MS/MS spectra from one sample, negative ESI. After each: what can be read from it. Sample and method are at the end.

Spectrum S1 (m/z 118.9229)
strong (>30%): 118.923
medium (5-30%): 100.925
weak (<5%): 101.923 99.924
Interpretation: Reads as inorganic or metal-containing ion. Eluted at 570 s. CE 21.5.

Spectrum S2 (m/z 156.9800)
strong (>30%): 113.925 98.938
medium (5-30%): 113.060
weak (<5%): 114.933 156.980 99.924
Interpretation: Reads as inorganic or metal-containing ion. Eluted at 565 s. CE 21.5.

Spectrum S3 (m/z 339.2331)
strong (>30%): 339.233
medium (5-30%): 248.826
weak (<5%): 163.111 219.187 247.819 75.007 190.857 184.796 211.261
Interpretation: The ion is C23H31O2-. Eluted at 570 s. CE 21.5.

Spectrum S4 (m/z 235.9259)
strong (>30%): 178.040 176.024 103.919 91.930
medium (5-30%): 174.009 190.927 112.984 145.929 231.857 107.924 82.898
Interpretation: Reads as inorganic or metal-containing ion. This scan alone may not settle the call. Eluted at 567 s. CE 21.5.

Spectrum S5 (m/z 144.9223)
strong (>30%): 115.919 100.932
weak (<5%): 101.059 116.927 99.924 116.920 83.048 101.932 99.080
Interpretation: Reads as inorganic or metal-containing ion. Eluted at 568 s. CE 21.5.

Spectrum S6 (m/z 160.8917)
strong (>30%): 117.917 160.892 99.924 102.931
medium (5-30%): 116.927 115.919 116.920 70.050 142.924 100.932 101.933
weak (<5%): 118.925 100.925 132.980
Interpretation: Reads as inorganic or metal-containing ion. The spectrum may be mixed. Eluted at 568 s. CE 21.5.

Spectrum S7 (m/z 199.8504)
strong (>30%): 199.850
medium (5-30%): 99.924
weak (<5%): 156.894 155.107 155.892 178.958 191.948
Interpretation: Reads as inorganic or metal-containing ion. Eluted at 569 s. CE 21.5.

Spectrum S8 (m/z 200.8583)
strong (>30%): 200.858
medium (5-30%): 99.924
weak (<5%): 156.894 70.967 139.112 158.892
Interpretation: Reads as inorganic or metal-containing ion. This scan alone may not settle the call. Eluted at 565 s. CE 21.5.

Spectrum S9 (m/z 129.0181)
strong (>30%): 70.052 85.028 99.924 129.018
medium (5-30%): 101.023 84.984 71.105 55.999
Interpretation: Reads as inorganic or metal-containing ion. This scan alone may not settle the call. The spectrum may be mixed. Eluted at 567 s. CE 21.5.

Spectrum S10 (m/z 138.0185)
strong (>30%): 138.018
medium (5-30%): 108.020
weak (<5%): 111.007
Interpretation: Reads as inorganic or metal-containing ion. This scan alone may not settle the call. Eluted at 565 s. CE 21.5.

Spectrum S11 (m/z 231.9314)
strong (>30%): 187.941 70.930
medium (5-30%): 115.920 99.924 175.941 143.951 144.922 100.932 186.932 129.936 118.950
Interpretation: Reads as inorganic or metal-containing ion. Eluted at 569 s. CE 21.5.

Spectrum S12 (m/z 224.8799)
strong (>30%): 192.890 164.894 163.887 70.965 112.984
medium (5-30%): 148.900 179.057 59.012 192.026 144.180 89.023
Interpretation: Reads as inorganic or metal-containing ion. Eluted at 566 s. CE 21.5.

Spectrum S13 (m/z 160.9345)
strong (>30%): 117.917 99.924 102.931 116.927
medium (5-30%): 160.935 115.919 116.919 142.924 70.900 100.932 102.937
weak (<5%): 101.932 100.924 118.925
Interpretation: Reads as inorganic or metal-containing ion. The spectrum may be mixed. Eluted at 568 s. CE 21.5.

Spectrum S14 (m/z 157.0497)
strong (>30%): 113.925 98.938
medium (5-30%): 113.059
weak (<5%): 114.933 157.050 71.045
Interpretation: Reads as inorganic or metal-containing ion. The spectrum may be mixed. Eluted at 566 s. CE 21.5.

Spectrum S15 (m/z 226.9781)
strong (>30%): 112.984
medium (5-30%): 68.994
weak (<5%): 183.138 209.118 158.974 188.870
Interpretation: Reads as inorganic or metal-containing ion. This scan alone may not settle the call. Eluted at 567 s. CE 21.5.

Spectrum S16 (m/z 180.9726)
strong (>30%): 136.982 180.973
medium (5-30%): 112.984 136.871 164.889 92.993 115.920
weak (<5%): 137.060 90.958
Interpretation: Reads as inorganic or metal-containing ion. Eluted at 570 s. CE 21.5.

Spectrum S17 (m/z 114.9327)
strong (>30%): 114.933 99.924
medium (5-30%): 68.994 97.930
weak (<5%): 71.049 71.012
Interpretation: Reads as inorganic or metal-containing ion. This scan alone may not settle the call. Eluted at 570 s. CE 21.5.

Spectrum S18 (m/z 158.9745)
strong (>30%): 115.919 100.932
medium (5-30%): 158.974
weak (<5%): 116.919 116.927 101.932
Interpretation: Reads as inorganic or metal-containing ion. Eluted at 570 s. CE 21.5.

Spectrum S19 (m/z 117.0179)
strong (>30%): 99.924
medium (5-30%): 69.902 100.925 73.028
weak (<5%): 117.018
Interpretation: Reads as inorganic or metal-containing ion. The spectrum may be mixed. Eluted at 567 s. CE 21.5.

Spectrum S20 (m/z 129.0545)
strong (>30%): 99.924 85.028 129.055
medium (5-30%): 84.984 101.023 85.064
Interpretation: No annotation. The spectrum may be mixed. Eluted at 565 s. CE 21.5.

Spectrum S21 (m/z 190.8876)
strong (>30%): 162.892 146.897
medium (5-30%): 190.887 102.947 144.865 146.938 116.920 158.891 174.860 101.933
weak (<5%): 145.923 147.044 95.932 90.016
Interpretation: Reads as inorganic or metal-containing ion. Eluted at 570 s. CE 21.5.

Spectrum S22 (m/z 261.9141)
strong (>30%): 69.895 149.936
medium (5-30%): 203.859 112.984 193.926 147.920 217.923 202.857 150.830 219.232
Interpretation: Reads as inorganic or metal-containing ion. Eluted at 569 s. CE 21.5.

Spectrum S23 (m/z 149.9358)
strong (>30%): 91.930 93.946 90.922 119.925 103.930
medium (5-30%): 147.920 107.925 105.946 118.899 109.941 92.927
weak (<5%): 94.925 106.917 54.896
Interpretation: Reads as inorganic or metal-containing ion. Eluted at 567 s. CE 21.5.

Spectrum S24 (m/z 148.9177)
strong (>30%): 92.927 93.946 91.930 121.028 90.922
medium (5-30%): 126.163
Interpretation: Reads as inorganic or metal-containing ion. Eluted at 571 s. CE 21.5.

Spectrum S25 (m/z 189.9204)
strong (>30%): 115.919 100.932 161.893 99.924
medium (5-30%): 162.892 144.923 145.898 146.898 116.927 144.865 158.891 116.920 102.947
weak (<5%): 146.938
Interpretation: Reads as inorganic or metal-containing ion. Eluted at 570 s. CE 21.5.

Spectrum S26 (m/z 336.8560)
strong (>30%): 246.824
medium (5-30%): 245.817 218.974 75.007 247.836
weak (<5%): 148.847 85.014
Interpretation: Reads as inorganic or metal-containing ion. Eluted at 566 s. CE 21.5.

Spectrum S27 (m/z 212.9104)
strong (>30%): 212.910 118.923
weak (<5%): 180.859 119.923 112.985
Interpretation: Reads as inorganic or metal-containing ion. Eluted at 567 s. CE 21.5.

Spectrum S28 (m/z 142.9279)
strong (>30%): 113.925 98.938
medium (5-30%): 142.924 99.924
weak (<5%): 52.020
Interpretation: Reads as inorganic or metal-containing ion. Eluted at 565 s. CE 21.5.

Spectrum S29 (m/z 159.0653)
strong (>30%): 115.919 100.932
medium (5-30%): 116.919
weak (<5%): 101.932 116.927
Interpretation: Reads as inorganic or metal-containing ion. The spectrum may be mixed. Eluted at 569 s. CE 21.5.

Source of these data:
Sample origin: Solanum lycopersicum
Instrument: Thermo Q Exactive Plus Orbitrap
Sample: material: roots; strain: Moneymaker; method: C30 reversed phase, negative mode; treatment: control (no waterlogging); extract: isopropanol/chloroform/methanol lipid extraction; chromatography: Reversed phase; Thermo Accucore C30 (150 x 2.1mm,2.6um)
Data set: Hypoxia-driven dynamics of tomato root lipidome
